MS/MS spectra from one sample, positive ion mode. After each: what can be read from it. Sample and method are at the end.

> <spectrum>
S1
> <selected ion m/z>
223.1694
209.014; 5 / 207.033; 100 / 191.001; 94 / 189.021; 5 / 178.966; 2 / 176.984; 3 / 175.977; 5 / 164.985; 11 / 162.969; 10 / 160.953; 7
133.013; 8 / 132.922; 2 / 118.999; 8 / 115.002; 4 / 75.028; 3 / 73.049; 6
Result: Tentative composition C14H23O2+. This spectrum alone may not be enough to confirm it. Some main peaks are unassigned, so the spectrum may be mixed. RT = 0.5 min

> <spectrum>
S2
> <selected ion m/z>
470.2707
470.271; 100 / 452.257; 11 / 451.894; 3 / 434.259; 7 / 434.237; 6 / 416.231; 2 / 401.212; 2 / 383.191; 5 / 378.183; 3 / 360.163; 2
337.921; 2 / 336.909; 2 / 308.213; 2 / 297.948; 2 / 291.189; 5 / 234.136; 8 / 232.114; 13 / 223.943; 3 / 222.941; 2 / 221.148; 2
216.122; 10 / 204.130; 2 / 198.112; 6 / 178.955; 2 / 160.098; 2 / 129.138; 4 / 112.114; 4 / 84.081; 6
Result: Tentative composition C19H40N3O10+. RT = 1.1 min

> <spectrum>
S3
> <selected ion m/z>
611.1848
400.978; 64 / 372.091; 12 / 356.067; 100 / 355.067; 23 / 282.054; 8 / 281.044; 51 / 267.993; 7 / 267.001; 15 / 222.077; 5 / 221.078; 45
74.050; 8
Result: Ranked ion formulas (unconfirmed): C28H32N2NaO12+ 0.13. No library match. RT = 0.1 min

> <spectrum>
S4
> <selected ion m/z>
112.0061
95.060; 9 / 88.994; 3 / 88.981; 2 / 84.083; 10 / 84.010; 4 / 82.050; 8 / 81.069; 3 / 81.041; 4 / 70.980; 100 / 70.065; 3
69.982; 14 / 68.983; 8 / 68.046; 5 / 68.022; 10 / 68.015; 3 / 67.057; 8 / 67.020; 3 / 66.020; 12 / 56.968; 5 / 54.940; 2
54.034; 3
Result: Tentative composition CH6NO3S+. Some main peaks are unassigned, so the spectrum may be mixed. RT = 1.2 min

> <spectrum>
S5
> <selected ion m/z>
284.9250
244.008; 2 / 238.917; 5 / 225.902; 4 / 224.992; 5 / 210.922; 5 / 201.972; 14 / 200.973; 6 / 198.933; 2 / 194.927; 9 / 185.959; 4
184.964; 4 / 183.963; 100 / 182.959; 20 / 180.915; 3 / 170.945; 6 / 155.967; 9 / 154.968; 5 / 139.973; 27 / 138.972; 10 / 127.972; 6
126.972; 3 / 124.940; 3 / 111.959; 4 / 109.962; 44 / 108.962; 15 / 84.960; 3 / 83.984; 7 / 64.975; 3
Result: Likely inorganic or metal-containing ion. RT = 1.2 min

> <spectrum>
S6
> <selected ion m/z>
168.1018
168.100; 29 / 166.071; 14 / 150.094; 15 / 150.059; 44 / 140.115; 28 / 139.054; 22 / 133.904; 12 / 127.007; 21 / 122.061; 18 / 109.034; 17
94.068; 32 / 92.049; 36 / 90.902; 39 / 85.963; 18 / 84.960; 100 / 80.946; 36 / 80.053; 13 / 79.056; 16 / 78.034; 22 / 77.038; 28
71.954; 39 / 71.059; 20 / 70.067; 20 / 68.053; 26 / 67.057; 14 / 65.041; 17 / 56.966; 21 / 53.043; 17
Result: Likely formula C9H13NO2 ([M+H]+, ion C9H14NO2+). Some main peaks are unassigned, so the spectrum may be mixed. RT = 0.8 min

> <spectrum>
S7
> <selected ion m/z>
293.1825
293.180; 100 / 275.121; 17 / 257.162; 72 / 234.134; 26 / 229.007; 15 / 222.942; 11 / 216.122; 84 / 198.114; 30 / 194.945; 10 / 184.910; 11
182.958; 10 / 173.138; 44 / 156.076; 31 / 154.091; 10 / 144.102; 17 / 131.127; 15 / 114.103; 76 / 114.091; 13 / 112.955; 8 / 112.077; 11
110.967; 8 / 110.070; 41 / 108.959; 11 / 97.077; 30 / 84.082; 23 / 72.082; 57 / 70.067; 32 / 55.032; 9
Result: Precursor loses 2 H2O to 257.162. Low-mass fragments fit 144.102 C7H14NO2+, 97.077 C5H9N2+. No confident formula. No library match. RT = 1.2 min

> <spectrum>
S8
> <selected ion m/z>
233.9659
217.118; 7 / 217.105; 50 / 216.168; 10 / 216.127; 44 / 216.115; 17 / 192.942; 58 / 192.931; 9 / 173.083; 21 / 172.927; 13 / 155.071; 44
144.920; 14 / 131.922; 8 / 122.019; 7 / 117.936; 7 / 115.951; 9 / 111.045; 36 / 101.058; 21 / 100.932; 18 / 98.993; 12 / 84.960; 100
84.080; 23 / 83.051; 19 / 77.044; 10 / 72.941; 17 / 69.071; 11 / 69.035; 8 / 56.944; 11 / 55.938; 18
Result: No confident formula. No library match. RT = 0.3 min

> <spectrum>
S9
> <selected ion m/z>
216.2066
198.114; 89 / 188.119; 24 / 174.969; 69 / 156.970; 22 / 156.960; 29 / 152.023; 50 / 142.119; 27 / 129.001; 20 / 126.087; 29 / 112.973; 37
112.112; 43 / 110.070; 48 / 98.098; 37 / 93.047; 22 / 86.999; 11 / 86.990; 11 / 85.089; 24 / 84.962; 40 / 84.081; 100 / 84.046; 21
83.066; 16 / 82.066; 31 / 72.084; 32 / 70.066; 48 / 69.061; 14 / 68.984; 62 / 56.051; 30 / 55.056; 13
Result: Low-mass fragments fit 112.112 C7H14N+, 84.081 C5H10N+, 70.066 C4H8N+. Commonly read as 84.081 (lysine or pipecolate immonium), 70.066 (proline immonium), though other structures fit. No confident formula. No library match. RT = 1.1 min

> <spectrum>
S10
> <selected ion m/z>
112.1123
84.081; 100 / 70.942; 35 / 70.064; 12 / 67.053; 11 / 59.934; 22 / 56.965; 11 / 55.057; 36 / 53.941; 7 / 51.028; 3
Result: Composition C7H14N+; not identified further. May be an in-source fragment. Some main peaks are unassigned, so the spectrum may be mixed. RT = 1.1 min

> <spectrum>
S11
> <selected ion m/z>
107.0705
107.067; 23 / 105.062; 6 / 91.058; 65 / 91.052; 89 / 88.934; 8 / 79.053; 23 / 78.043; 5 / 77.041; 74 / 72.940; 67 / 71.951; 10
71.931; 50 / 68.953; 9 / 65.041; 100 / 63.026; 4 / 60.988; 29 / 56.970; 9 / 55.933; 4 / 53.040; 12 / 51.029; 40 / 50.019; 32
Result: Tentative composition C4H11O3+. This spectrum alone may not be enough to confirm it. Some main peaks are unassigned, so the spectrum may be mixed. RT = 0.5 min

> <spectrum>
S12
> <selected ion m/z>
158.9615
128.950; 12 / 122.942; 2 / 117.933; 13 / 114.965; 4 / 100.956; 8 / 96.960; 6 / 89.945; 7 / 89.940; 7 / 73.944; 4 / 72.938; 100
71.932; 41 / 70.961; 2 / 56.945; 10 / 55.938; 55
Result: Likely inorganic or metal-containing ion. RT = 0.2 min

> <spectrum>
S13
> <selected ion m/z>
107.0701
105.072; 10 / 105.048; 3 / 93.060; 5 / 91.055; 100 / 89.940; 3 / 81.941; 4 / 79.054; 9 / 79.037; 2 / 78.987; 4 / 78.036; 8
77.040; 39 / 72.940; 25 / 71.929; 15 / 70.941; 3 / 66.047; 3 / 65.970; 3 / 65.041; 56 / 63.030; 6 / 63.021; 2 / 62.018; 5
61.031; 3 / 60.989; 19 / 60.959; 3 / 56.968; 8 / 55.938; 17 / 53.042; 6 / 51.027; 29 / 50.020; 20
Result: Tentative composition C4H11O3+. This spectrum alone may not be enough to confirm it. Some main peaks are unassigned, so the spectrum may be mixed. RT = 1.1 min

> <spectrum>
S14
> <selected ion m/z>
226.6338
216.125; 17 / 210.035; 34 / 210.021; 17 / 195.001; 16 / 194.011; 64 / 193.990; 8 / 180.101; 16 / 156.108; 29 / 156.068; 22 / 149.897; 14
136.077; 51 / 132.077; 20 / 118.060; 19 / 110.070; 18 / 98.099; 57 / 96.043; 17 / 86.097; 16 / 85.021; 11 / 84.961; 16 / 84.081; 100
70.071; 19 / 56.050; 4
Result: No confident formula. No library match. RT = 1.1 min

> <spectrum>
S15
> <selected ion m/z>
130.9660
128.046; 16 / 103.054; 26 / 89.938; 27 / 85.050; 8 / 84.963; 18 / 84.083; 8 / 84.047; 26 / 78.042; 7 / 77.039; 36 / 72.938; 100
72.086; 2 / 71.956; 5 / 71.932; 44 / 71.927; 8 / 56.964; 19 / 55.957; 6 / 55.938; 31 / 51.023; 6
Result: Likely inorganic or metal-containing ion. RT = 0.1 min

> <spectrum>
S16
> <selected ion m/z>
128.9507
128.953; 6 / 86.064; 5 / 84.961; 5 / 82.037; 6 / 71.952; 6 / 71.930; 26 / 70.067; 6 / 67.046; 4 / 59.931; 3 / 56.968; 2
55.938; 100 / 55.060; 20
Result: Likely inorganic or metal-containing ion. RT = 0.2 min

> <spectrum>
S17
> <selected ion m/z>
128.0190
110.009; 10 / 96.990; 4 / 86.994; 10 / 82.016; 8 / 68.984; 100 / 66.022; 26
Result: Probably not a sample metabolite as such: magnesium adduct ion, MgC3H6NO3+. RT = 1.2 min

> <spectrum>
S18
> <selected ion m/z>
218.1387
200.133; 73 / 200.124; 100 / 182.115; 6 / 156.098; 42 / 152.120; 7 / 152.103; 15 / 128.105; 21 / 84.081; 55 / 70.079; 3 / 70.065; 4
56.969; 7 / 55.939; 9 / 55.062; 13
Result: Tentative composition C10H20NO4+. This spectrum alone may not be enough to confirm it. Some main peaks are unassigned, so the spectrum may be mixed. RT = 0.1 min

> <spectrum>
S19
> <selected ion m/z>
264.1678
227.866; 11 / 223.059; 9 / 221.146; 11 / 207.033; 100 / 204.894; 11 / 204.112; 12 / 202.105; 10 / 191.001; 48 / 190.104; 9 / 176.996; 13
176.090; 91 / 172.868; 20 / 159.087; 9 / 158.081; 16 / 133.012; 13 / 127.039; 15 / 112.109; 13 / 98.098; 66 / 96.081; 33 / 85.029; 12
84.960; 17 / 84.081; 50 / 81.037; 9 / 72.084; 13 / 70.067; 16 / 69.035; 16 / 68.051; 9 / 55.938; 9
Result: Low-mass fragments fit 96.081 C6H10N+, 85.029 C4H5O2+, 84.081 C5H10N+. Commonly read as 84.081 (lysine or pipecolate immonium), though other structures fit. No confident formula. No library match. RT = 1.1 min

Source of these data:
Source given for the study: vinegar
MS platform: Agilent 5977B,  TripleTOF5600
Material: commercial vinegar
Project: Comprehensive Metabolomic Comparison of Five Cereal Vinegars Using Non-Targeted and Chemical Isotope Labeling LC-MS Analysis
